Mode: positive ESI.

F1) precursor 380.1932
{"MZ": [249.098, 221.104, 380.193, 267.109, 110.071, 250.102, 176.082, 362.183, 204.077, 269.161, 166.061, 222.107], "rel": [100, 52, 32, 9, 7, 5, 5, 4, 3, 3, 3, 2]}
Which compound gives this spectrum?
Likely formula C17H25N5O5 ([M+H]+, ion C17H26N5O5+). Class: Polypeptides. It comes off at 1.7 min.

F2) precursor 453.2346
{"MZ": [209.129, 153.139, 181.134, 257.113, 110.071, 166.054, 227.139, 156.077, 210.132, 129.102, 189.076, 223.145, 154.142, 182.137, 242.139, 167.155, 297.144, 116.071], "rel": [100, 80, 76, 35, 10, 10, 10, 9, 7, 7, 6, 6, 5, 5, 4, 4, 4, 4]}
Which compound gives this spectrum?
Likely formula C21H32N4O7 ([M+H]+, ion C21H33N4O7+). It comes off at 1.9 min.

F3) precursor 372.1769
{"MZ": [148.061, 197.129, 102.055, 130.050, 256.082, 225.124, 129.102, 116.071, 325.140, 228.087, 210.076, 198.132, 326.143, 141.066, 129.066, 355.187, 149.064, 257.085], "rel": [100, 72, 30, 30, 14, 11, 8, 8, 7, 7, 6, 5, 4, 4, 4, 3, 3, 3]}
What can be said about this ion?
Likely formula C16H25N3O7 ([M+H]+, ion C16H26N3O7+). Class: Polypeptides. It comes off at 1.9 min.
Structure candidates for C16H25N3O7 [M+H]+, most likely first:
- CC(C)CC(NC(=O)C1CCC(=O)N1)C(=O)NC(CCC(=O)O)C(=O)O (in silico) 0.11
- CCC(C)C(NC(=O)C1CCC(=O)N1)C(=O)NC(CCC(=O)O)C(=O)O (in silico) 0.03
- other 0.86

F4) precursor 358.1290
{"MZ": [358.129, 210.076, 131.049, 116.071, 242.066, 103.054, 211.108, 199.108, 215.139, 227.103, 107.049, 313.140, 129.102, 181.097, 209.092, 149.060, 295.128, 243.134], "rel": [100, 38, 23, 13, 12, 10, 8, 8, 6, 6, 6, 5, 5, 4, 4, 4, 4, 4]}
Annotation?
Likely formula C19H19NO6 ([M+H]+, ion C19H20NO6+). It comes off at 1.8 min.

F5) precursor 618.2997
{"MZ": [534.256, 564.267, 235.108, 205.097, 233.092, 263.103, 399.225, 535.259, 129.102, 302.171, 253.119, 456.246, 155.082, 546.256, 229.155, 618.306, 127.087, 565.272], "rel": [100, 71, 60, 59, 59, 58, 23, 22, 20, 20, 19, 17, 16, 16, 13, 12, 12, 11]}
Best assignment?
Losses from the precursor: 3 H2O to 564.267, C6H10O5 to 456.246. Small ions: 155.082 C7H11N2O2+, 129.102 C6H13N2O+, 127.087 C6H11N2O+. No formula scored well. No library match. It comes off at 1.9 min.

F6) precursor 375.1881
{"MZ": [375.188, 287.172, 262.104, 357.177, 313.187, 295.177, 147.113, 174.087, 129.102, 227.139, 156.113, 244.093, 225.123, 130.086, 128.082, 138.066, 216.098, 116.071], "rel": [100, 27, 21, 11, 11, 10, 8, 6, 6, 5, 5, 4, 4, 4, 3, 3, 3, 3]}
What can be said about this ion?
Losses from the precursor: H2O to 357.177. Ion formula probably C15H27N4O7+. It comes off at 1.7 min.

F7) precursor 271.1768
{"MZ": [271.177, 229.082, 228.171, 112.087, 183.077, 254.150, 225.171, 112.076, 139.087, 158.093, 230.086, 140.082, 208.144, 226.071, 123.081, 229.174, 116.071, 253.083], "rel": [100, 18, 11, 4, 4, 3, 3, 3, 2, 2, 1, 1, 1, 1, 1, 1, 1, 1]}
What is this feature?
Losses from the precursor: NH3 to 254.150, HNCO to 228.171, CH2O2 to 225.171. Small ions: 139.087 C7H11N2O+, 112.087 C5H10N3+, 112.076 C6H10NO+. No formula scored well. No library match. It comes off at 1.7 min.

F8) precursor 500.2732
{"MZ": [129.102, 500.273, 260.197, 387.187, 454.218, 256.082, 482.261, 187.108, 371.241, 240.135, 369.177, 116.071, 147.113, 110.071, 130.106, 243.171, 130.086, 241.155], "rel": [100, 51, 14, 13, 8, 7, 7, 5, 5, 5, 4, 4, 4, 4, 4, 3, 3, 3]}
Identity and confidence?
Ion formula probably C22H38N5O8+. It comes off at 1.7 min.

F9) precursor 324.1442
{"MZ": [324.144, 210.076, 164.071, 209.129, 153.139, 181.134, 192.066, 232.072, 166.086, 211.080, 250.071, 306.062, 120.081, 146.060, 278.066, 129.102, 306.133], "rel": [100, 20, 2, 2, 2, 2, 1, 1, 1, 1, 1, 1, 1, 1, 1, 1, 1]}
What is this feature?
Ion formula probably C16H22NO6+. This ion alone may not settle the call. It comes off at 1.7 min.

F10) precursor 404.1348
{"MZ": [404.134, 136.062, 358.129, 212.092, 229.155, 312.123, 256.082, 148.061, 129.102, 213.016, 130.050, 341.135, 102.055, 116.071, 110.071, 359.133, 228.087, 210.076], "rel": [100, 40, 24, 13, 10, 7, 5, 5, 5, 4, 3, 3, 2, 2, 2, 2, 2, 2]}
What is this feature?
Losses from the precursor: CH2O2 to 358.129. Ion formula probably C14H23N5O7P+. This scan alone may not settle the call. It comes off at 1.9 min.

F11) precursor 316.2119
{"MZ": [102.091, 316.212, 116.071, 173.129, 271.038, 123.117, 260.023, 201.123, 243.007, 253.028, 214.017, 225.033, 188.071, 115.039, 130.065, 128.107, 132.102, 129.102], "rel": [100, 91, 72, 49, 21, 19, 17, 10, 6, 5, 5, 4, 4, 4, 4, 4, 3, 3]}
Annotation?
Ion formula probably C16H30NO5+. It comes off at 1.8 min.
Structure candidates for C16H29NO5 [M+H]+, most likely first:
- COC(=O)CCC(=O)OCCN1C(C)(C)CC(O)CC1(C)C 0.18
- other 0.82

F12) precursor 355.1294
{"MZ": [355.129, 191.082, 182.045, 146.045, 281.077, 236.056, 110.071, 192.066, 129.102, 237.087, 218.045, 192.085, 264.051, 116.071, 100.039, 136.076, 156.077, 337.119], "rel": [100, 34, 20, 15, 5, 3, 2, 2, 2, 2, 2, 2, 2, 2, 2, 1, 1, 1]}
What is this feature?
Small ions: 146.045 C5H8NO4+, 129.102 C6H13N2O+, 110.071 C5H8N3+. No formula scored well. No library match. It comes off at 1.7 min.

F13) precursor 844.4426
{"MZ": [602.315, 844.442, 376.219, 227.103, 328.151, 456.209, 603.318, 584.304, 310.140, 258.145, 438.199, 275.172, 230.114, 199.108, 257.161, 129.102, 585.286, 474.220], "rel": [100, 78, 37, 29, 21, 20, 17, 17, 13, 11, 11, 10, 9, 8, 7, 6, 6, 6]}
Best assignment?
Ion formula probably C36H62N9O14+. It comes off at 1.9 min.

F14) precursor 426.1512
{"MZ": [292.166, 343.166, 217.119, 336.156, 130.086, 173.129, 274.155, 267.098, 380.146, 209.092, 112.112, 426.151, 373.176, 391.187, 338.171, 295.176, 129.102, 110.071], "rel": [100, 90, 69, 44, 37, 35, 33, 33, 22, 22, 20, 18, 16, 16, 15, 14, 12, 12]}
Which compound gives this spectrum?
Losses from the precursor: CH2O2 to 380.146. Small ions: 173.129 C8H17N2O2+, 130.086 C6H12NO2+, 112.112 C7H14N+. Candidate ion formulas, none certain: C19H28N3O4S2+ 0.32. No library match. It comes off at 1.8 min.

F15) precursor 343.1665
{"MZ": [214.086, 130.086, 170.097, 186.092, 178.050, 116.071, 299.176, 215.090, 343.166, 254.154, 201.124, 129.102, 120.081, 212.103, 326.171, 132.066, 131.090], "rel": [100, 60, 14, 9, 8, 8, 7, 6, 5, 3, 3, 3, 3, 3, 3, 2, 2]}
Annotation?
Small ions: 170.097 C12H12N+, 130.086 C6H12NO2+, 116.071 C5H10NO2+. Candidate ion formulas, none certain: C19H23N2O4+ 0.11. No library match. It comes off at 1.9 min.

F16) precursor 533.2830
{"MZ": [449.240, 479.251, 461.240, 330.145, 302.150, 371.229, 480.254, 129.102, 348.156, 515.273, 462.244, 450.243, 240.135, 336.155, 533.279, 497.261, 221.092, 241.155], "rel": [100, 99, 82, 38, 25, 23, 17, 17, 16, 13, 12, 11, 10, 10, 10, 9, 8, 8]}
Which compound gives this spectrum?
Losses from the precursor: H2O to 515.273, 3 H2O to 479.251, C6H10O5 to 371.229. Small ions: 129.102 C6H13N2O+. No formula scored well. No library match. It comes off at 1.6 min.

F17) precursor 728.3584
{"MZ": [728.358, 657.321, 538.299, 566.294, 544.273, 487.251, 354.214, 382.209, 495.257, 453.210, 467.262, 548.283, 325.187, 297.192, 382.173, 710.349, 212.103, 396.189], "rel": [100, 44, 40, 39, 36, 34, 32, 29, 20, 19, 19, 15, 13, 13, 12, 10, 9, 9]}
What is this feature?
Losses from the precursor: H2O to 710.349. No formula scored well. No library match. It comes off at 1.7 min.

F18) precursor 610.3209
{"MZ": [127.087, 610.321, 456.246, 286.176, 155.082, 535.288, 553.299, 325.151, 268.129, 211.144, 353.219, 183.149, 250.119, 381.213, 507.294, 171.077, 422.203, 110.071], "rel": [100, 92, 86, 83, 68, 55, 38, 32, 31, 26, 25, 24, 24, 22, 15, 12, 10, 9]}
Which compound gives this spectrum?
Losses from the precursor: C2H5NO2 to 535.288. Ion formula probably C27H44N7O9+. It comes off at 1.8 min.

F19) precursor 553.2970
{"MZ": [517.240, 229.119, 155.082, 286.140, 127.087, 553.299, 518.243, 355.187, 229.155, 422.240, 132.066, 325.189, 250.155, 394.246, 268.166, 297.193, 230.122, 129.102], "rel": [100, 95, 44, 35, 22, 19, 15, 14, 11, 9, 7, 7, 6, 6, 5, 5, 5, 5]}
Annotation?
Likely formula C25H40N6O8 ([M+H]+, ion C25H41N6O8+). Class: Polypeptides. It comes off at 1.8 min.

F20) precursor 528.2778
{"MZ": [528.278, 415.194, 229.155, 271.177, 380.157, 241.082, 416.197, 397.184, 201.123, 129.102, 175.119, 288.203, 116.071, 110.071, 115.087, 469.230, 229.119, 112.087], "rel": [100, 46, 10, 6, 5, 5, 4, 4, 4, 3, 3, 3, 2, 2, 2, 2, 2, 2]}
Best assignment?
Likely formula C22H37N7O8 ([M+H]+, ion C22H38N7O8+). It comes off at 1.8 min.

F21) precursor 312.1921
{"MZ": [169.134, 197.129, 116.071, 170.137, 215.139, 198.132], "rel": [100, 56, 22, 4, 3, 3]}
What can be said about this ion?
Tentatively Pro-Val-Pro, CC(C)C(NC(=O)C1CCCN1)C(=O)N1CCCC1C(=O)O or a related isomer (C15H25N3O4, [M+H]+). Class: Carboxylic acids and derivatives. It comes off at 1.9 min.
Structure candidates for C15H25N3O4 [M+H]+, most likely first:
- Pro-Val-Pro, CC(C)C(NC(=O)C1CCCN1)C(=O)N1CCCC1C(=O)O 0.30
- Val-pro-pro, CC(C)C(N)C(=O)N1CCCC1C(=O)N1CCCC1C(=O)O 0.11
- other 0.59

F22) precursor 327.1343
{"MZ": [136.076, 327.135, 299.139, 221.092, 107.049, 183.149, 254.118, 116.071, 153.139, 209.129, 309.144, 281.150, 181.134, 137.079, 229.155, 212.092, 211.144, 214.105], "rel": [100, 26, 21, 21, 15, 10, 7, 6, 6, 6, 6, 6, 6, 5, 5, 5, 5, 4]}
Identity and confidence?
Losses from the precursor: CO to 299.139. Tentatively O=C1NC(Cc2ccc(O)cc2)C(=O)NC1Cc1ccc(O)cc1 or a related isomer (C18H18N2O4, [M+H]+). It comes off at 1.8 min.
Structure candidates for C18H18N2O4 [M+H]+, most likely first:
- O=C1NC(Cc2ccc(O)cc2)C(=O)NC1Cc1ccc(O)cc1 0.66
- other 0.34

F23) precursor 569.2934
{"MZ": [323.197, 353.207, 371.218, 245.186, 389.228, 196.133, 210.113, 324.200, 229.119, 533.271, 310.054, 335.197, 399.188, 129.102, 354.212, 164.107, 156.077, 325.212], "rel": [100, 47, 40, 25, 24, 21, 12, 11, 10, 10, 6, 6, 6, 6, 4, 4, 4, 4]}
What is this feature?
Likely formula C25H40N6O9 ([M+H]+, ion C25H41N6O9+). This scan alone may not settle the call. It comes off at 1.6 min.

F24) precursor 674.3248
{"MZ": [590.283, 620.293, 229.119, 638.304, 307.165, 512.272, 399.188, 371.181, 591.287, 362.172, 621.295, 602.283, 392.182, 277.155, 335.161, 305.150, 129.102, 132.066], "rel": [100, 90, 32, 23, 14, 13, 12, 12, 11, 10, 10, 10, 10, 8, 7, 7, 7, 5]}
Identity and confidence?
Losses from the precursor: 2 H2O to 638.304, 3 H2O to 620.293, C6H10O5 to 512.272. Small ions: 132.066 C5H10NO3+, 129.102 C6H13N2O+. Candidate ion formulas, none certain: C29H48N5O13+ 0.16. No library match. It comes off at 1.7 min.

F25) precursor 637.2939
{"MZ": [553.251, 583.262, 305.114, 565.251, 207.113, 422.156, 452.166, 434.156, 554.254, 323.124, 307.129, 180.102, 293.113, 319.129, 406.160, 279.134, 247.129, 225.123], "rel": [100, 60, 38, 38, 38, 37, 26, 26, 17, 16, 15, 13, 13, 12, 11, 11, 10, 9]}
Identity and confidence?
Losses from the precursor: 3 H2O to 583.262. No formula scored well. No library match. It comes off at 1.8 min.

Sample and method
Organism: Streptomyces sp. BK208
Mass spectrometer: Q Exactive
Study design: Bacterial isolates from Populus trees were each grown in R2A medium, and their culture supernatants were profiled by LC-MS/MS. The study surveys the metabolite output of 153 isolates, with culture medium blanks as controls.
Sample: extract: methanol-water (1:1); medium: R2A; strain: Streptomyces sp. BK208; material: culture supernatant; method: C18 reverse phase, positive mode, Q Exactive
Dataset: Populus trees 153 microbial isolates
Keywords: Populus tree, Plant-microbiome
